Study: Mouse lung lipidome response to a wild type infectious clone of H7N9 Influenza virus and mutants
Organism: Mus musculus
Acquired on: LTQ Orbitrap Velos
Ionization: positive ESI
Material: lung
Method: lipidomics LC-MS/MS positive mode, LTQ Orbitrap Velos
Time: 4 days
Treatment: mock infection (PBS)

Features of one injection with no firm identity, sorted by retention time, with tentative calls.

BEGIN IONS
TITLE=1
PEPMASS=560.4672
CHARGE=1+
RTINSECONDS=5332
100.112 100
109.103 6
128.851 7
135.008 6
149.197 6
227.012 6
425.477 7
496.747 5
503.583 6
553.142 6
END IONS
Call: Ion formula probably C35H62NO4+. (p = 0.81).
Peaks:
  100.112: C6H14N+

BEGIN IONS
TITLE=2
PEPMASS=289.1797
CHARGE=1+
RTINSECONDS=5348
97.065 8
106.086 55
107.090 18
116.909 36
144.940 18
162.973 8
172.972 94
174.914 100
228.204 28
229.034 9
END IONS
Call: Ion formula probably C18H25O3+. The call may need more than this one scan. Much of the strong signal is not assigned to this ion.

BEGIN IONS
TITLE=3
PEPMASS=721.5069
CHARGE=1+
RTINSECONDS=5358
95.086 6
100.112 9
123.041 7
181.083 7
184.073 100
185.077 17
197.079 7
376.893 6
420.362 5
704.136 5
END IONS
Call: By mass alone: 100.112 C6H14N+, 95.086 C7H11+. No confident formula. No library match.

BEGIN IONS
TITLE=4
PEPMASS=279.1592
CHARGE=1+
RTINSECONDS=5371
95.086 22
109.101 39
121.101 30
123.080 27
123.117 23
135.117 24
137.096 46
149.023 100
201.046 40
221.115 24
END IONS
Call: Likely formula C16H22O4 ([M+H]+, ion C16H23O4+). (p = 0.84).
Peaks:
  95.086: C7H11+
  109.101: C8H13+
  121.101: C9H13+
  123.080: C8H11O+
  123.117: C9H15+
  135.117: C10H15+
  137.096: C9H13O+
  149.023: C8H5O3+
Ranked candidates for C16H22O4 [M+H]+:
  Dibutyl phthalate, CCCCOC(=O)c1ccccc1C(=O)OCCCC 0.20
  Diisobutyl phthalate, CC(C)COC(=O)c1ccccc1C(=O)OCC(C)C 0.10
  MEHP, CCCCC(CC)COC(=O)c1ccccc1C(=O)O 0.05
  Octyl hydrogen phthalate, CCCCCCCCOC(=O)c1ccccc1C(=O)O 0.04
  none of these 0.61

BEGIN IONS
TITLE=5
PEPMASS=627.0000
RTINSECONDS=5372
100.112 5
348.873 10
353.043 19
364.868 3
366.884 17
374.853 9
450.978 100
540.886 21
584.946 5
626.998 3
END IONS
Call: Likely inorganic or metal-containing ion. (p = 0.80)

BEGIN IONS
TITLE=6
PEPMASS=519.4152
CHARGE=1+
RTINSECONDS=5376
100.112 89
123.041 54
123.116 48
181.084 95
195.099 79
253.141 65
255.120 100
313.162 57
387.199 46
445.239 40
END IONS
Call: By mass alone: 123.116 C9H15+, 100.112 C6H14N+. No confident formula. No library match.

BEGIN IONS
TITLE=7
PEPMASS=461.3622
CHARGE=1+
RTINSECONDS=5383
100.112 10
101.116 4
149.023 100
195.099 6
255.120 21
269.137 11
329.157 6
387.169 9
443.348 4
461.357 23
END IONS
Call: Likely formula C29H48O4 ([M+H]+, ion C29H49O4+). Class: Benzene and substituted derivatives. This scan alone may not settle the call. (p = 0.86).
Peaks:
  149.023: C8H5O3+
Ranked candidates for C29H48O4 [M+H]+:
  1-O-decyl 2-O-undecyl benzene-1,2-dicarboxylate, CCCCCCCCCCCOC(=O)c1ccccc1C(=O)OCCCCCCCCCC 0.13
  2-henicosoxycarbonylbenzoic acid, CCCCCCCCCCCCCCCCCCCCCOC(=O)c1ccccc1C(=O)O 0.08
  none of these 0.79

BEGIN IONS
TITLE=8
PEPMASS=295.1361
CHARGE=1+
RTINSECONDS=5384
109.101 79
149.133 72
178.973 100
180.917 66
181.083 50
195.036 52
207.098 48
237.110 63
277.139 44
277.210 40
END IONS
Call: Likely siloxane background ion. This scan alone may not settle the call. (p = 0.93)

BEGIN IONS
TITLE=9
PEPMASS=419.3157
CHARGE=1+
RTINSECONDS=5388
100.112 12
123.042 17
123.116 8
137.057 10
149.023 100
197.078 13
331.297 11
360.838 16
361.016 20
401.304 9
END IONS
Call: [M+H]+ of C26H42O4; a weak lead is Diisononyl phthalate, CC(C)CCCCCCOC(=O)c1ccccc1C(=O)OCCCCCCC(C)C or something close to it. (p = 0.55).
Peaks:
  123.116: C9H15+
  149.023: C8H5O3+
  401.304: C26H41O3+ loss of H2O
Ranked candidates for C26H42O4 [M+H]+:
  Diisononyl phthalate, CC(C)CCCCCCOC(=O)c1ccccc1C(=O)OCCCCCCC(C)C 0.50
  none of these 0.50

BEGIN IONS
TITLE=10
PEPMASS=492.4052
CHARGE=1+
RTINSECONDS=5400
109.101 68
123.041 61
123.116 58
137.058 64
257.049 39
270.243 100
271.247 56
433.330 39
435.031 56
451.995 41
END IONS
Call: Ion formula probably C30H54NO4+.

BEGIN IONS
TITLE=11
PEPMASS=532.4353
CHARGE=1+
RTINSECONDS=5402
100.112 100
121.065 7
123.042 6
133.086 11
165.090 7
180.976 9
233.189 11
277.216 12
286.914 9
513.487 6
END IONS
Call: Candidate ion formulas, none certain: C33H58NO4+ 0.74. If C33H58NO4+: fragment formulas: 277.216 C18H29O2+, 233.189 C16H25O+, 165.090 C10H13O2+, 121.065 C8H9O+, 100.112 C6H14N+. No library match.

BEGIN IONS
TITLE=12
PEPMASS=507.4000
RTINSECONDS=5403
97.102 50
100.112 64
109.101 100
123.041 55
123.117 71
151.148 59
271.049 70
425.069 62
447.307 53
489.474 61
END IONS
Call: By mass alone: 151.148 C11H19+, 123.117 C9H15+, 109.101 C8H13+, 100.112 C6H14N+, 97.102 C7H13+. No confident formula. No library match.
